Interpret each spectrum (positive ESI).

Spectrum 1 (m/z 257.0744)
1. 86.0966,6 <C5H12N+ (C3H2NNaO6 lost)>
2. 104.1072,100 <C5H14NO+ (C3NNaO5 lost)>
3. 125.0003,9
4. 184.0741,6
5. 239.0643,10 <C8H12N2NaO5+ (H2O lost)>
6. 257.0748,21 <C8H14N2NaO6+ (precursor)>
Annotation: [M+Na]+ of C8H14N2O6; best candidate, uncertain: Ethylenediaminetriacetic acid, O=C(O)CNCCN(CC(=O)O)CC(=O)O. This ion alone may not settle the call. Elutes at 32 s.

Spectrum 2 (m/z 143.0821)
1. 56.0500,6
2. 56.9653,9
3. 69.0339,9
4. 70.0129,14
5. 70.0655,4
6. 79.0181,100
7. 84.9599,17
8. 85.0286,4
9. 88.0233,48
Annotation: By mass alone: 69.0339 C4H5O+, 56.0500 C3H6N+. No confident formula. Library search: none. Elutes at 34 s.

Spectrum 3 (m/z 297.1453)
1. 80.9481,3
2. 84.0810,6 <C5H10N+>
3. 84.9599,4
4. 86.0966,3 <C5H12N+>
5. 126.0554,7 <C6H8NO2+ (C8H13NO3 lost)>
6. 137.0465,3
7. 162.0650,4
8. 163.0682,3
9. 164.9210,3
10. 166.0728,6
11. 192.1025,53 <C11H14NO2+ (C3H7NO3 lost)>
12. 193.1061,5
13. 194.1186,6 <C11H16NO2+ (C3H5NO3 lost)>
14. 210.1130,10 <C11H16NO3+ (C3H5NO2 lost)>
15. 232.9286,10
16. 250.9399,5
17. 255.1337,9 <C12H19N2O4+ (C2H2O lost)>
18. 297.1448,100 <C14H21N2O5+ (precursor)>
Annotation: Ion C14H21N2O5+, likely [M+H]+ of C14H20N2O5; structure open. Elutes at 37 s.
Candidates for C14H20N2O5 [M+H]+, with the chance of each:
CC(=O)NC(CCCCn1cc(O)c(=O)cc1C)C(=O)O (in silico), p=0.10
CC(=O)NC(CCCCn1ccc(=O)c(O)c1C)C(=O)O (in silico), p=0.05
CC(=O)NC(CCCCNCC(=O)c1ccco1)C(=O)O (in silico), p=0.03
not listed, p=0.82

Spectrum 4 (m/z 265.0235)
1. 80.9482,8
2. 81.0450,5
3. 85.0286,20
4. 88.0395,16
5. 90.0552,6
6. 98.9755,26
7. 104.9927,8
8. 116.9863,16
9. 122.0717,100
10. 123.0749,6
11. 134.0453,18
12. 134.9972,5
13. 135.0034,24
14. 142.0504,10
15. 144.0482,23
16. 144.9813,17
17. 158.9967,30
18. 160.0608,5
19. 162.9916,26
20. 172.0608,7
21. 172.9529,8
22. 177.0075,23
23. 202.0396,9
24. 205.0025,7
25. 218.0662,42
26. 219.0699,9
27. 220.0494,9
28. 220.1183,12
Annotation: By mass alone: 142.0504 C6H8NO3+, 90.0552 C3H8NO2+, 88.0395 C3H6NO2+, 85.0286 C4H5O2+, 81.0450 C4H5N2+. No confident formula. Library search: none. Elutes at 37 s.

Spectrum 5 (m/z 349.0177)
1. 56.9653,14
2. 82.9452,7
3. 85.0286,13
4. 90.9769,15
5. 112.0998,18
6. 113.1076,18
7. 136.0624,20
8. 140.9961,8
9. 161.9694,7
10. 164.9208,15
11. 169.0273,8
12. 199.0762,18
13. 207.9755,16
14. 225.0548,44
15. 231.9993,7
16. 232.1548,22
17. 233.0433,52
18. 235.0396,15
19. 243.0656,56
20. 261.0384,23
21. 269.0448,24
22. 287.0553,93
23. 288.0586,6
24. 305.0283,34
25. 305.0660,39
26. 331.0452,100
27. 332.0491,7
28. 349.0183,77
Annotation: Mass differences fit CO2 to 305.0283. By mass alone: 113.1076 C6H13N2+, 85.0286 C4H5O2+. No confident formula. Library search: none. Elutes at 38 s.

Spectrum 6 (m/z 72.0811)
1. 55.0548,77 <C4H7+ (NH3 lost)>
2. 56.0581,4
3. 57.0578,23
4. 72.0811,100 <C4H10N+ (precursor)>
Annotation: Tentative composition C4H10N+. Elutes at 40 s.

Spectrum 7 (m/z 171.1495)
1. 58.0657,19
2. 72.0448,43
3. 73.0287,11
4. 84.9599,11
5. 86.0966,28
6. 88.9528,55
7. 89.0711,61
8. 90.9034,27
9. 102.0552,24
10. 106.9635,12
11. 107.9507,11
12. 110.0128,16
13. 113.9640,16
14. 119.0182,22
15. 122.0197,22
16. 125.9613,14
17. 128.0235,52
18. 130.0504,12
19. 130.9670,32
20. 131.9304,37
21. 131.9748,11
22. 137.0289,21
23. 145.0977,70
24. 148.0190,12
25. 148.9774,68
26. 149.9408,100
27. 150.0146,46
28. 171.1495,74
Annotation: Tentative composition C9H19N2O+. Much of the strong signal is not assigned to this ion. Elutes at 58 s.

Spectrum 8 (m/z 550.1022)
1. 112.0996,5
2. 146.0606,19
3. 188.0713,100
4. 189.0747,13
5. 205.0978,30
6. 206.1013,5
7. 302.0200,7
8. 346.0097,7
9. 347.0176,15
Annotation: Formula candidates: C16H28N3O14S2+ 0.19. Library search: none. Elutes at 62 s.

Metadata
Organism: Mus musculus
Instrument: Q Exactive
Preparation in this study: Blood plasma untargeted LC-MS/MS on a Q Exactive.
Sample: time: 10 weeks; material: blood plasma
Dataset: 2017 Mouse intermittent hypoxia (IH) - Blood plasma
Keywords: intermittent hypoxia, Blood plasma
Accession: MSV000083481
